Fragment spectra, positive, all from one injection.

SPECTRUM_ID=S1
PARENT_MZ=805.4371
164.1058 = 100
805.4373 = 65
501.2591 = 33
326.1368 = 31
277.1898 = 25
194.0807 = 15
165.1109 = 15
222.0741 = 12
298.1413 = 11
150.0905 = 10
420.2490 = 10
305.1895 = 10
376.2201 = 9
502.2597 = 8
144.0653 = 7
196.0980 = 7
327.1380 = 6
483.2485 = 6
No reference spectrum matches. No formula scored well. Fragments with one fitting formula: 144.0653 C6H10NO3+. Eluted at 3.4 min.

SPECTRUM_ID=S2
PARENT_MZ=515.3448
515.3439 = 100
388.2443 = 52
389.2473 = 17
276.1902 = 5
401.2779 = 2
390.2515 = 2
Likely formula C28H48N2O5 ([M+Na]+, ion C28H48N2NaO5+). Eluted at 6.2 min.
Annotated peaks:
  515.3439: C28H48N2NaO5+ precursor
  388.2443: C21H35NNaO4+
Chance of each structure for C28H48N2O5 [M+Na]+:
  Kanamienamide, CCC(=CC(=O)N(C)C=CCCCC1CCC(C)CC(C)C(=O)N(C)C(CC(C)C)C(=O)O1)OC: 48%
  none of these: 52%

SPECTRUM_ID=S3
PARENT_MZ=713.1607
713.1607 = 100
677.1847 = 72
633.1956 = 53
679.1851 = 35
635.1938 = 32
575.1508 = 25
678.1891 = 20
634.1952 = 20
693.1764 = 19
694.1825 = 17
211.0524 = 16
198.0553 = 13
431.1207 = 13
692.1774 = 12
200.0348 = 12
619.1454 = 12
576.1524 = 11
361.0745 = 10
Likely formula C29H40Cl2N4O7S2 ([M+Na]+, ion C29H40Cl2N4NaO7S2+). This ion alone may not settle the call. Eluted at 4.5 min.
Annotated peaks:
  713.1607: C29H40Cl2N4NaO7S2+ precursor
  677.1847: C29H39ClN4NaO7S2+ loss of HCl
  635.1938: C29H40Cl2N3NaO5S+•

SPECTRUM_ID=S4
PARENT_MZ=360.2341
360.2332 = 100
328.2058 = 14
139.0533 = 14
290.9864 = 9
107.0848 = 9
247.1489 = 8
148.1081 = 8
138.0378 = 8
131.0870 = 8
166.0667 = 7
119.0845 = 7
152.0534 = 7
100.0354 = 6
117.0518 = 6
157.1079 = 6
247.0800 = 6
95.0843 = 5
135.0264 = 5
Ion formula probably C22H34NOS+. Eluted at 5.1 min.

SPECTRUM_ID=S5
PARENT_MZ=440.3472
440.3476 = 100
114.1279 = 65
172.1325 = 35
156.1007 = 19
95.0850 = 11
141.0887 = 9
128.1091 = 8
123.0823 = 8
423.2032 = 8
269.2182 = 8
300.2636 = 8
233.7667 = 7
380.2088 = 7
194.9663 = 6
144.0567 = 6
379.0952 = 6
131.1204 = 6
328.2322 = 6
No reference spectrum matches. Tentative formulas, best first: C24H46N3O4+ 0.10. Fragments with one fitting formula: 114.1279 C7H16N+, 95.0850 C7H11+. Eluted at 2.9 min.

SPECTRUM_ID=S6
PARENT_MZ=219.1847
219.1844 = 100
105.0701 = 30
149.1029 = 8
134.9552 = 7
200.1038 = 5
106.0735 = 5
Likely formula C14H22N2 ([M+H]+, ion C14H23N2+). Eluted at 2.9 min.
Annotated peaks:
  219.1844: C14H23N2+ precursor
  105.0701: C8H9+

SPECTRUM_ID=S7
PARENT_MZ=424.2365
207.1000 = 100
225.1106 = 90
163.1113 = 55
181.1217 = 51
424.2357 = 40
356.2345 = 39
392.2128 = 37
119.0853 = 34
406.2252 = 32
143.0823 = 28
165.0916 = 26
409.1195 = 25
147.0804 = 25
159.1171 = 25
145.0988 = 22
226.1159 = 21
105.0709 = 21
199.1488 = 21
Ion formula C21H40Cl2NO3+; adduct and structure open. This scan alone may not settle the call. Eluted at 6.0 min.

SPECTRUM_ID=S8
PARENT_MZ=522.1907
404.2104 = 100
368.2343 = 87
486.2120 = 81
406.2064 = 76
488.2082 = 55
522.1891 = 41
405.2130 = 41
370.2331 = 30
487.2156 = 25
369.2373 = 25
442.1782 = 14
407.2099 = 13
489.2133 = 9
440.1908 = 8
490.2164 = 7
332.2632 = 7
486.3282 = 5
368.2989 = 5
Likely Columbamide B, COCC(COC(C)=O)N(C)C(=O)CCC=CCCCCC(Cl)CCCCCC(Cl)Cl or a close isomer (C23H40Cl3NO4, [M+Na]+). Eluted at 7.4 min.
Annotated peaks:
  522.1891: C23H40Cl3NNaO4+ precursor
  486.2120: C23H39Cl2NNaO4+ loss of HCl
  442.1782: C22H36Cl3NNa+ loss of CH4O4
  404.2104: C21H36Cl2NO2+
  368.2343: C21H35ClNO2+
Chance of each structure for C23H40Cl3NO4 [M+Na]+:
  Columbamide B, COCC(COC(C)=O)N(C)C(=O)CCC=CCCCCC(Cl)CCCCCC(Cl)Cl: 32%
  none of these: 68%

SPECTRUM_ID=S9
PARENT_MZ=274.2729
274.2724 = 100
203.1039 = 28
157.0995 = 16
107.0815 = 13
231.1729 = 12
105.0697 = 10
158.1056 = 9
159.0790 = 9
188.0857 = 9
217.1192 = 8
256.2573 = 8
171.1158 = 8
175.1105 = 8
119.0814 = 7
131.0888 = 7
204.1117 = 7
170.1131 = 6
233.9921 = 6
Ion formula probably C16H36NO2+. Eluted at 3.3 min.

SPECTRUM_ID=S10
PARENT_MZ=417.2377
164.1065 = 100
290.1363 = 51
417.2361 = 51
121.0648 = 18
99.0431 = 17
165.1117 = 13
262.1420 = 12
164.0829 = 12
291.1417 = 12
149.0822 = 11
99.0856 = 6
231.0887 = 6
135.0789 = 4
Ion formula probably C23H33N2O5+. Eluted at 5.4 min.
Annotated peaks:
  417.2361: C23H33N2O5+ precursor
  290.1363: C16H20NO4+
  262.1420: C15H20NO3+
  164.1065: C10H14NO+
  164.0829: C10H12O2+•
  149.0822: C9H11NO+•
  121.0648: C8H9O+
  99.0431: C5H7O2+

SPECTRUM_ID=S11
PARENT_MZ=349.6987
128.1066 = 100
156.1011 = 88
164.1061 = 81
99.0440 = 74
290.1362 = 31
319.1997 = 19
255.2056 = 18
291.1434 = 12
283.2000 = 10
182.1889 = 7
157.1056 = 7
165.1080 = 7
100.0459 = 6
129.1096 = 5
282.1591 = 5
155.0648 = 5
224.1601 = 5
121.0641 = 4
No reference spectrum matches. No formula scored well. Fragments with one fitting formula: 128.1066 C7H14NO+, 99.0440 C5H7O2+. Eluted at 5.5 min.

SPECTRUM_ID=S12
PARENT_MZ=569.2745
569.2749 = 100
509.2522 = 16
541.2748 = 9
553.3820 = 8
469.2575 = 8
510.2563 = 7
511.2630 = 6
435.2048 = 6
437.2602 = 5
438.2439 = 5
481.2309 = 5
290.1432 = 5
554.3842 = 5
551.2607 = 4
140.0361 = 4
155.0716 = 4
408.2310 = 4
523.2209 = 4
Ion formula probably C33H37N4O5+. This scan alone may not settle the call. Eluted at 4.1 min.

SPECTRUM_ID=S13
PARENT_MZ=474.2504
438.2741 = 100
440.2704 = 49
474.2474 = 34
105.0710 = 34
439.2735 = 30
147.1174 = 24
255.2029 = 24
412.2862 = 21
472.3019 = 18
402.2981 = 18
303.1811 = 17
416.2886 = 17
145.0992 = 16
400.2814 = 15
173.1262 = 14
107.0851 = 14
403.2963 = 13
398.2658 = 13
Ion formula probably C23H43Cl2NNaO3+. This ion alone may not settle the call. Eluted at 7.2 min.

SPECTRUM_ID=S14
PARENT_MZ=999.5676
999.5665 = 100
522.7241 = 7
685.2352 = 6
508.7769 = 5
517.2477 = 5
Ion formula probably C52H80N8NaO8S+. This ion alone may not settle the call. Eluted at 6.1 min.

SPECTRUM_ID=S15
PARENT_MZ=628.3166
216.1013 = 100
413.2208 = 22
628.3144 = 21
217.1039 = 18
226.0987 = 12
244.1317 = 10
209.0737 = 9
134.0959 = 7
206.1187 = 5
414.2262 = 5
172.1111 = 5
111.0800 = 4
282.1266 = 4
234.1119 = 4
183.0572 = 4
Tentatively Ulongamide A, CCCC1NC(=O)c2csc(n2)C(C)NC(=O)C(C(C)C)N(C)C(=O)C(Cc2ccccc2)N(C)C(=O)C(C)OC(=O)C1C or a related isomer (C32H45N5O6S, [M+H]+). Eluted at 4.9 min.
Annotated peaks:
  628.3144: C32H46N5O6S+ precursor
  244.1317: C15H18NO2+
  234.1119: C13H16NO3+
  216.1013: C13H14NO2+
  209.0737: C10H13N2OS+
  172.1111: C12H14N+
  134.0959: C9H12N+
  111.0800: C7H11O+
Chance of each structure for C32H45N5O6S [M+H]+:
  Ulongamide A, CCCC1NC(=O)c2csc(n2)C(C)NC(=O)C(C(C)C)N(C)C(=O)C(Cc2ccccc2)N(C)C(=O)C(C)OC(=O)C1C: 35%
  CCCC1NC(=O)c2cnc(s2)C(C)NC(=O)C(C(C)C)N(C)C(=O)C(Cc2ccccc2)N(C)C(=O)C(C)OC(=O)C1C: 13%
  guineamide B, CC1NC(=O)C(Cc2ccccc2)N(C)C(=O)C(C(C)C)N(C)C(=O)C(C(C)C)OC(=O)C(C)C(C)NC(=O)c2csc1n2: 3%
  none of these: 49%

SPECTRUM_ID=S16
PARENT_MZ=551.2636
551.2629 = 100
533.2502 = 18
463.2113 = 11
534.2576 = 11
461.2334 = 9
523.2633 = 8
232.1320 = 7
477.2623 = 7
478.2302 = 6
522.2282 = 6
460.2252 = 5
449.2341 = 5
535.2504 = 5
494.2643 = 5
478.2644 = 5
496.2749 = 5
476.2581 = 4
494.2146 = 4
Ion formula probably C33H35N4O4+. Eluted at 7.3 min.
Annotated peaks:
  551.2629: C33H35N4O4+ precursor
  533.2502: C33H33N4O3+ loss of H2O
  494.2643: C31H34N4O2+•
  477.2623: C31H33N4O+ loss of C2H2O3
  463.2113: C29H27N4O2+ loss of C4H8O2
  461.2334: C30H29N4O+ loss of C3H6O3
  460.2252: C32H30NO2+ loss of CH5N3O2
  232.1320: C14H18NO2+

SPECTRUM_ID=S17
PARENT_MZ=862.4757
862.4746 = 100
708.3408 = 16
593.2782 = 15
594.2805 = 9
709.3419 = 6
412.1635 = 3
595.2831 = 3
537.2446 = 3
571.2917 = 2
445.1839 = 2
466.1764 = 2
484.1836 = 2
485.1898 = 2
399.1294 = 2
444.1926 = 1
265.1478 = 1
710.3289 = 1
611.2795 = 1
Tentatively Apratoxin A, CCC(C)C1C(=O)N2CCCC2C(=O)OC(C(C)(C)C)CC(C)CC(O)C(C)C2=NC(C=C(C)C(=O)NC(Cc3ccc(OC)cc3)C(=O)N(C)C(C)C(=O)N1C)CS2 or a related isomer (C45H69N5O8S, [M+Na]+). This ion alone may not settle the call. Eluted at 6.5 min.
Annotated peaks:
  862.4746: C45H69N5NaO8S+ precursor
  265.1478: C13H21N4S+

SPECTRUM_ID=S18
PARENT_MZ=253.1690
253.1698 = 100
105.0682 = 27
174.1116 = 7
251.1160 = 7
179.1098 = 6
Ion formula probably C17H21N2+. This scan alone may not settle the call. Eluted at 2.9 min.

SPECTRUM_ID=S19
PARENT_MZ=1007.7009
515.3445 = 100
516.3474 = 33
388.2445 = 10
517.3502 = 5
Ion formula probably C56H96N4NaO10+. This ion alone may not settle the call. Eluted at 6.2 min.

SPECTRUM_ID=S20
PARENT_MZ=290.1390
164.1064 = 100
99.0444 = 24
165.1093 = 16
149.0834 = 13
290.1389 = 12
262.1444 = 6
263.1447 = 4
Ion formula probably C16H20NO4+. Eluted at 5.4 min.
Annotated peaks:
  290.1389: C16H20NO4+ precursor
  164.1064: C10H14NO+
  149.0834: C9H11NO+•
  99.0444: C5H7O2+

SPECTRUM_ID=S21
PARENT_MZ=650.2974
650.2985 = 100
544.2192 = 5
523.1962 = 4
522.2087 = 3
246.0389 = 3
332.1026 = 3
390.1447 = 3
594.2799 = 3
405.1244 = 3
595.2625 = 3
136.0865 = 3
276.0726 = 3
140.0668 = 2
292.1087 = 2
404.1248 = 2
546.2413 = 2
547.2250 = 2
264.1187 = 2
Tentatively Ulongamide A, CCCC1NC(=O)c2csc(n2)C(C)NC(=O)C(C(C)C)N(C)C(=O)C(Cc2ccccc2)N(C)C(=O)C(C)OC(=O)C1C or a related isomer (C32H45N5O6S, [M+Na]+). This ion alone may not settle the call. Eluted at 4.8 min.
Annotated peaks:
  650.2985: C32H45N5NaO6S+ precursor
  594.2799: C30H43N4NaO5S+•
  547.2250: C31H35N2O5S+
  546.2413: C31H36N3O4S+
  523.1962: C25H32N4NaO5S+
  136.0865: C7H10N3+

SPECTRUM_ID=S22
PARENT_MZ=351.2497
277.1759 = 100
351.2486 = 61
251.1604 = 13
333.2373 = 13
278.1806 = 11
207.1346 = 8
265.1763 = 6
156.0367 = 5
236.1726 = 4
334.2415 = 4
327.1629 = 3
Ion formula probably C19H36NaO4+. Eluted at 7.4 min.
Annotated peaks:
  351.2486: C19H36NaO4+ precursor
  333.2373: C19H34NaO3+ loss of H2O
  277.1759: C15H26NaO3+ loss of C4H10O
  265.1763: C14H26NaO3+ loss of C5H10O
  251.1604: C13H24NaO3+
  207.1346: C11H20NaO2+

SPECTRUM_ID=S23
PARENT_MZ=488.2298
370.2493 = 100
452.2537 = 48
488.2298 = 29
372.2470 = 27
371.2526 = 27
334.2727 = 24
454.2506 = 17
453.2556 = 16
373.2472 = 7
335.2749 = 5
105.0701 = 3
Likely Columbamide A, COCC(COC(C)=O)N(C)C(=O)CCC=CCCCCC(Cl)CCCCCCCl or a close isomer (C23H41Cl2NO4, [M+Na]+). Eluted at 7.2 min.
Annotated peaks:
  488.2298: C23H41Cl2NNaO4+ precursor
  452.2537: C23H40ClNNaO4+ loss of HCl
  370.2493: C21H37ClNO2+
  334.2727: C21H36NO2+
Chance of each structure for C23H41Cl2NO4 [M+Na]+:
  Columbamide A, COCC(COC(C)=O)N(C)C(=O)CCC=CCCCCC(Cl)CCCCCCCl: 38%
  none of these: 62%

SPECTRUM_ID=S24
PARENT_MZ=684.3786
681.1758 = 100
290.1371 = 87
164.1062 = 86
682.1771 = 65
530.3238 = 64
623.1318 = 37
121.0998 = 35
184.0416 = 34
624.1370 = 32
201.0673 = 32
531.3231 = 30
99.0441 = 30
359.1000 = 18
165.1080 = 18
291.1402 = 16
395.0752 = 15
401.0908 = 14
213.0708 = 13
Likely formula C36H53N5O6S ([M+H]+, ion C36H54N5O6S+). Eluted at 4.6 min.
Annotated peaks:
  531.3231: C30H47N2O4S+
  401.0908: C18H17N4O5S+
  290.1371: C16H20NO4+
  201.0673: C6H11N5OS+•
  184.0416: C8H10NO2S+
  164.1062: C10H14NO+
  121.0998: C9H13+
  99.0441: C5H7O2+
Chance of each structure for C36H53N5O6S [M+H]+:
  Lyngbyapeptin D, COC(C)=CC(=O)N(C)C(Cc1ccc(OC)cc1)C(=O)N(C)C(CC(C)C)C(=O)N(C)C(C(=O)N1CCCC1c1nccs1)C(C)C: 38%
  15-norlyngbyapeptin A, CCC(C)C(C(=O)N1CCCC1c1nccs1)N(C)C(=O)C(CC(C)C)N(C)C(=O)C(Cc1ccc(O)cc1)N(C)C(=O)C=C(C)OC: 6%
  none of these: 56%

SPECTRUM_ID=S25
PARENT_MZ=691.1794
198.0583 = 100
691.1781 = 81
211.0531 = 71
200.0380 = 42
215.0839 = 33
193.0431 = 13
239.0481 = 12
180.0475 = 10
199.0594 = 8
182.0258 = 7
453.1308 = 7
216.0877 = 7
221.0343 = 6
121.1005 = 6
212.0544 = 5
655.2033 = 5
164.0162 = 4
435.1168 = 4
Likely formula C29H40Cl2N4O7S2 ([M+H]+, ion C29H41Cl2N4O7S2+). Eluted at 4.6 min.
Annotated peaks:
  691.1781: C29H41Cl2N4O7S2+ precursor
  655.2033: C29H40ClN4O7S2+ loss of HCl
  198.0583: C9H12NO2S+
  193.0431: C9H9N2OS+
  182.0258: C8H8NO2S+
  180.0475: C9H10NOS+
  164.0162: C8H6NOS+
  121.1005: C9H13+
Chance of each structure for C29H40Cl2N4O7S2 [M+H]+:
  Lyngbyabellin A, CCC(C)C1N=C(O)CN=C(O)c2csc(n2)C(C(C)(C)O)OC(=O)C(C)(C)C(CCCC(C)(Cl)Cl)OC(=O)c2csc1n2: 16%
  none of these: 84%

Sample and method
Organism or sample type: Alcyonacea (coral)
Instrument: maXis 4G
Preparation in this study: Extracts analysed on a maXis 4G Q-TOF mass spectrometer.
Sample metadata: material: coral extract; method: maXis 4G, LC-MS/MS
Project: SIO coral
